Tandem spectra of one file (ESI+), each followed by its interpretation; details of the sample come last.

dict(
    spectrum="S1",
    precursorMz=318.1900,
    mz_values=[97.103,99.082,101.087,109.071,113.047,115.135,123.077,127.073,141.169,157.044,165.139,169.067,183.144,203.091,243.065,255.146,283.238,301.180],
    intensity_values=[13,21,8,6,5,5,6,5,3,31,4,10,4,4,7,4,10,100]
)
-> Ion formula C15H28NO6+; adduct and structure open. A better scan would help confirm this. Some main peaks are unassigned, so the spectrum may be mixed. tR 12.9 min.

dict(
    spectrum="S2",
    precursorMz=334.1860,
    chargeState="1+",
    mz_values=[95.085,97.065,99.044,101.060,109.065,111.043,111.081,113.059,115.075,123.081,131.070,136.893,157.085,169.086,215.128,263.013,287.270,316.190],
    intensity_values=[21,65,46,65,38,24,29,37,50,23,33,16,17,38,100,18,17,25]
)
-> Best ion formula, uncertain: C15H28NO7+. This spectrum alone may not be enough to confirm it. (p = 0.80). tR 12.7 min.
Peak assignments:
215.128: C11H19O4+
169.086: C9H13O3+
157.085: C8H13O3+
131.070: C6H11O3+
123.081: C8H11O+
115.075: C6H11O2+
113.059: C6H9O2+
111.081: C7H11O+
111.043: C6H7O2+
109.065: C7H9O+
101.060: C5H9O2+
99.044: C5H7O2+
97.065: C6H9O+
95.085: C7H11+

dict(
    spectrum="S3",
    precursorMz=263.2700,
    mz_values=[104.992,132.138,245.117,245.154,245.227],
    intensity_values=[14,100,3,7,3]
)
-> Best ion formula, uncertain: C14H35N2O2+. (p = 0.74). tR 13.2 min.
Peak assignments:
132.138: C7H18NO+

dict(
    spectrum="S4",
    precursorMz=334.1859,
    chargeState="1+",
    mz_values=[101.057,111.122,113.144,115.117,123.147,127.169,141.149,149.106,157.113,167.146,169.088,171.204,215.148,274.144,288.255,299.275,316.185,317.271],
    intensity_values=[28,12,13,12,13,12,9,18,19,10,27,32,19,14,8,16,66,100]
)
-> Ion formula C15H28NO7+; adduct and structure open. A better scan would help confirm this. tR 13.2 min.

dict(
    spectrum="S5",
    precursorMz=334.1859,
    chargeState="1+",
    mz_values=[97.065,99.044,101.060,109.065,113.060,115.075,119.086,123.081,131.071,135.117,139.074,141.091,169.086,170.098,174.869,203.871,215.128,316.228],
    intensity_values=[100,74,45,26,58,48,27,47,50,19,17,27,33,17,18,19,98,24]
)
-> C15H28NO7+; most likely C15H24O7 as [M+NH4]+. No structure assigned. A better scan would help confirm this. (p = 0.75). tR 13.1 min.
Peak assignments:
215.128: C11H19O4+
169.086: C9H13O3+
141.091: C8H13O2+
135.117: C10H15+
131.071: C6H11O3+
123.081: C8H11O+
119.086: C9H11+
115.075: C6H11O2+
113.060: C6H9O2+
109.065: C7H9O+
101.060: C5H9O2+
99.044: C5H7O2+
97.065: C6H9O+

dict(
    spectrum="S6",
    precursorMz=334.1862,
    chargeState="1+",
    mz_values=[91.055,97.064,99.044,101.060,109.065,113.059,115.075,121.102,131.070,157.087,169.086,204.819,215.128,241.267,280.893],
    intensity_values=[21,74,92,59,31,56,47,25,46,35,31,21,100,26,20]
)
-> C15H28NO7+; most likely C15H24O7 as [M+NH4]+. No structure assigned. A better scan would help confirm this. (p = 0.74). tR 13.0 min.
Peak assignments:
215.128: C11H19O4+
169.086: C9H13O3+
131.070: C6H11O3+
121.102: C9H13+
115.075: C6H11O2+
113.059: C6H9O2+
109.065: C7H9O+
101.060: C5H9O2+
99.044: C5H7O2+
97.064: C6H9O+
91.055: C7H7+

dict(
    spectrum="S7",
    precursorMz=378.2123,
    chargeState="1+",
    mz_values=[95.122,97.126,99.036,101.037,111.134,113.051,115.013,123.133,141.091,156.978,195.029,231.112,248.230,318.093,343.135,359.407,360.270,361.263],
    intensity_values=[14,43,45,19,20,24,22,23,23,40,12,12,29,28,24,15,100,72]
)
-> Best ion formula, uncertain: C17H32NO8+. A better scan would help confirm this. tR 13.3 min.

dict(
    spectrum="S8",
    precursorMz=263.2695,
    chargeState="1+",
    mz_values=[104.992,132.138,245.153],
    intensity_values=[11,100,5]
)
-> Best ion formula, uncertain: C14H35N2O2+. (p = 0.74). tR 12.9 min.
Peak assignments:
132.138: C7H18NO+

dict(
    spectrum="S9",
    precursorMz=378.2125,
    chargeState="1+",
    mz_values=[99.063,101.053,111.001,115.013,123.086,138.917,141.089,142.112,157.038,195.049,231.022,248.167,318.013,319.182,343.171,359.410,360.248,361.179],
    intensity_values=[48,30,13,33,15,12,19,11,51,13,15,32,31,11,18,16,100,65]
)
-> Best ion formula, uncertain: C17H32NO8+. A better scan would help confirm this. tR 12.7 min.

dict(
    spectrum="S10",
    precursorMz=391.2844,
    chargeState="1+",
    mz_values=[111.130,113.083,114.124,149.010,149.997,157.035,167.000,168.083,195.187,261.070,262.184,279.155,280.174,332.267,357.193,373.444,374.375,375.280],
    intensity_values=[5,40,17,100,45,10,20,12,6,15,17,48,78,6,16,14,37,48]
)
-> Best ion formula, uncertain: C24H39O4+. A better scan would help confirm this. Some main peaks are unassigned, so the spectrum may be mixed. tR 12.9 min.

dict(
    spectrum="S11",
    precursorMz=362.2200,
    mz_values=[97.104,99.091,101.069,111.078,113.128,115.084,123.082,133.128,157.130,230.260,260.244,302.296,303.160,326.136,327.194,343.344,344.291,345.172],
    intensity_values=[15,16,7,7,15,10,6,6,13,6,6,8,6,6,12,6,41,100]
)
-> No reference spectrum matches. No formula scored well. Small ions: 99.091 C5H11N2+. tR 13.3 min.

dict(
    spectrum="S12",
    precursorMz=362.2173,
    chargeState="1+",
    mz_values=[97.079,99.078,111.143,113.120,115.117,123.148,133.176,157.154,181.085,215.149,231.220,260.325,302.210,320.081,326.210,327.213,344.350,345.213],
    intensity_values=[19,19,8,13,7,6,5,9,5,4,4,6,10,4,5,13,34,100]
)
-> Ion formula C17H32NO7+; adduct and structure open. A better scan would help confirm this. tR 12.7 min.

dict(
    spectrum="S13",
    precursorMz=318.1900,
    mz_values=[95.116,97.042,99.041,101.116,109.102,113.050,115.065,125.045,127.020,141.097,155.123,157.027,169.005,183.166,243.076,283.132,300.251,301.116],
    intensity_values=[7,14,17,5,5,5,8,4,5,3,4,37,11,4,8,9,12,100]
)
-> Ion formula C15H28NO6+; adduct and structure open. A better scan would help confirm this. Some main peaks are unassigned, so the spectrum may be mixed. tR 12.8 min.

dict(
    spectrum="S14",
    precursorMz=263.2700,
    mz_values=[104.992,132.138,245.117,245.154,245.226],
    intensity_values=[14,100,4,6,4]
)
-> Best ion formula, uncertain: C14H35N2O2+. (p = 0.74). tR 12.8 min.
Peak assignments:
132.138: C7H18NO+

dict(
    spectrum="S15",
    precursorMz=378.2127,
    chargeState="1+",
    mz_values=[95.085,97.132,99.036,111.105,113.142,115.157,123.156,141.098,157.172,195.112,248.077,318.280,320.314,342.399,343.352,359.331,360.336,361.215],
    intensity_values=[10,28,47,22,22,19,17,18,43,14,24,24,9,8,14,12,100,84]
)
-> Best ion formula, uncertain: C17H32NO8+. A better scan would help confirm this. tR 13.0 min.

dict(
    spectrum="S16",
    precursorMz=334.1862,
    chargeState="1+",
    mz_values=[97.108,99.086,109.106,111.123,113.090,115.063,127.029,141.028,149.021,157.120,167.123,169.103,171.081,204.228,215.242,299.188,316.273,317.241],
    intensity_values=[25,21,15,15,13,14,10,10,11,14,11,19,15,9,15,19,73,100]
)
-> Best ion formula, uncertain: C15H28NO7+. A better scan would help confirm this. tR 13.0 min.

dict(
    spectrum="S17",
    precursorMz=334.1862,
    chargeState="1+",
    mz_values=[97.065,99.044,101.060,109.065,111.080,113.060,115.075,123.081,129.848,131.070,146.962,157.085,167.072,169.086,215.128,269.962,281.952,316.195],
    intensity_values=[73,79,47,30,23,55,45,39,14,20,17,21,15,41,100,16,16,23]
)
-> Best ion formula, uncertain: C15H28NO7+. This spectrum alone may not be enough to confirm it. (p = 0.79). tR 12.8 min.
Peak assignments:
215.128: C11H19O4+
169.086: C9H13O3+
157.085: C8H13O3+
131.070: C6H11O3+
123.081: C8H11O+
115.075: C6H11O2+
113.060: C6H9O2+
111.080: C7H11O+
109.065: C7H9O+
101.060: C5H9O2+
99.044: C5H7O2+
97.065: C6H9O+

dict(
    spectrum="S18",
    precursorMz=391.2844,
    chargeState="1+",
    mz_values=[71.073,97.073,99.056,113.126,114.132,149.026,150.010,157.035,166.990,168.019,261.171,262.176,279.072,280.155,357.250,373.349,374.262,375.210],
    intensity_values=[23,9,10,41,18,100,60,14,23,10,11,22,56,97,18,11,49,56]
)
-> Best ion formula, uncertain: C24H39O4+. A better scan would help confirm this. Some main peaks are unassigned, so the spectrum may be mixed. tR 12.8 min.

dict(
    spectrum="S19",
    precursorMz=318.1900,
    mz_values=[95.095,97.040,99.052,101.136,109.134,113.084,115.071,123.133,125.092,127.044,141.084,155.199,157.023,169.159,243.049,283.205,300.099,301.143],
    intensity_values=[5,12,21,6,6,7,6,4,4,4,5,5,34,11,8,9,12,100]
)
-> Ion formula C15H28NO6+; adduct and structure open. A better scan would help confirm this. Some main peaks are unassigned, so the spectrum may be mixed. tR 12.6 min.

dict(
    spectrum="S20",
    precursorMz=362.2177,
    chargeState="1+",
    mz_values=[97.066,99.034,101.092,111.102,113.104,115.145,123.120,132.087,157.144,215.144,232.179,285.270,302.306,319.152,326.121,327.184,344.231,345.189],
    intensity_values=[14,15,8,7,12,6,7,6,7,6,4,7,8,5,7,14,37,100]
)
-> C17H32NO7+; most likely C17H28O7 as [M+NH4]+. No structure assigned. A better scan would help confirm this. (p = 0.75). tR 13.0 min.
Peak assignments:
345.189: C17H29O7+
215.144: C15H19O+

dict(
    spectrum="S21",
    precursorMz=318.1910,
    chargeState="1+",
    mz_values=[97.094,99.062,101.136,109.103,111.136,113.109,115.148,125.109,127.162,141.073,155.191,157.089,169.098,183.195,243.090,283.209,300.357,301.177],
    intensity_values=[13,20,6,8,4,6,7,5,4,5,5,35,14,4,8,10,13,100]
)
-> Ion formula C15H28NO6+; adduct and structure open. A better scan would help confirm this. Some main peaks are unassigned, so the spectrum may be mixed. tR 13.1 min.

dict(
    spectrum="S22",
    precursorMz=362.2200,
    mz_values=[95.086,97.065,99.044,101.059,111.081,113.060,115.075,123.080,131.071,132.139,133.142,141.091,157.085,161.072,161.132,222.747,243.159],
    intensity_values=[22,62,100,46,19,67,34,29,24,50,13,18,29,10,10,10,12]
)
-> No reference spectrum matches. No formula scored well. Small ions: 141.091 C8H13O2+, 132.139 C7H18NO+, 131.071 C6H11O3+, 123.080 C8H11O+, 113.060 C6H9O2+, 111.081 C7H11O+, 95.086 C7H11+. tR 13.3 min.

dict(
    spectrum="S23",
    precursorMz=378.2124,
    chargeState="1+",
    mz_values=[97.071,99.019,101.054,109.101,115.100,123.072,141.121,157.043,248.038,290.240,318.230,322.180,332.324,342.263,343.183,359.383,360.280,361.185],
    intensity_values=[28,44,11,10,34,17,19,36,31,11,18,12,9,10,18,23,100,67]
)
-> Best ion formula, uncertain: C17H32NO8+. A better scan would help confirm this. tR 12.8 min.

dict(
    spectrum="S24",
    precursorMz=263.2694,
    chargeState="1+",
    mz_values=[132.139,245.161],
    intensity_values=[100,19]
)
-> Best ion formula, uncertain: C14H35N2O2+. A better scan would help confirm this. (p = 0.73). tR 12.7 min.
Peak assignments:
132.139: C7H18NO+

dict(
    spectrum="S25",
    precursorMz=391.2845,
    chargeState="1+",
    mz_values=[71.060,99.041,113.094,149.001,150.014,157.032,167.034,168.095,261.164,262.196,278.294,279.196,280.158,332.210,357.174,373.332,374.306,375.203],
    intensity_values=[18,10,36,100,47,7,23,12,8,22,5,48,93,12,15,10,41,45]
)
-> Best ion formula, uncertain: C24H39O4+. A better scan would help confirm this. Some main peaks are unassigned, so the spectrum may be mixed. tR 12.6 min.

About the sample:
Species: Homo sapiens
Acquired on: LTQ Velos ETD
Material: blood plasma
Method: LC-MS/MS lipidomics, positive mode
Title: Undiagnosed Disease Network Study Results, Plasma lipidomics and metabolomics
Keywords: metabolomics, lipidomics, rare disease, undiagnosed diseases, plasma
